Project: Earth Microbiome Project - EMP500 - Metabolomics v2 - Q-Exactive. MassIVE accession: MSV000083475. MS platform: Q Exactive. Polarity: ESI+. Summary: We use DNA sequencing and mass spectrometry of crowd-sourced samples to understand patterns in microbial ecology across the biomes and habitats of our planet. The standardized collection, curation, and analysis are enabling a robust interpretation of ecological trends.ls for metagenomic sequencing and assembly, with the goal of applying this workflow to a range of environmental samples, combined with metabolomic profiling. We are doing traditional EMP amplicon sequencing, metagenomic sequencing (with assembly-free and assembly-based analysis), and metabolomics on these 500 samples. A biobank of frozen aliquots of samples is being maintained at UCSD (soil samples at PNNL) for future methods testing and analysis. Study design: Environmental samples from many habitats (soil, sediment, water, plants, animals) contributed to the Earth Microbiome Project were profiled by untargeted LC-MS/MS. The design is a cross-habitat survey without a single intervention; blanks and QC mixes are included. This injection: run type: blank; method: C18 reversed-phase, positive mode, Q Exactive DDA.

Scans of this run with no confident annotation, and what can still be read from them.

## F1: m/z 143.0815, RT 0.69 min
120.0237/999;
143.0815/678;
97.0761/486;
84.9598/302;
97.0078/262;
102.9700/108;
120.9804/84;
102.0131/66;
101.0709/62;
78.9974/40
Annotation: Ion formula probably C6H11N2O2+. Much of the strong signal is not assigned to this ion.

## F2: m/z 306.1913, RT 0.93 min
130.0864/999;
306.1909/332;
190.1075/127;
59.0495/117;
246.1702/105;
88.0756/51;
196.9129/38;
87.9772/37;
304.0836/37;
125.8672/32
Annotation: Mass differences fit C2H4O2 to 246.1702. Ranked ion formulas (unconfirmed): C14H28NO6+ 0.84. If C14H28NO6+: fragment formulas: 246.1702 C12H24NO4+, 190.1075 C8H16NO4+, 130.0864 C6H12NO2+, 88.0756 C4H10NO+, 59.0495 C3H7O+. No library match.

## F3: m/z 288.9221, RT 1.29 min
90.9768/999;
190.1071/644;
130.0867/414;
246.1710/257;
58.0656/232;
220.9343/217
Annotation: Likely inorganic or metal-containing ion.

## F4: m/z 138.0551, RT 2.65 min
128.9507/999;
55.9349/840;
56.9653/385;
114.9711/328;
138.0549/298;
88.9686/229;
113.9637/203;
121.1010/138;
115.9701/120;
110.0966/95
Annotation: Ion formula probably C7H8NO2+. Possibly formed in the source. Much of the strong signal is not assigned to this ion.
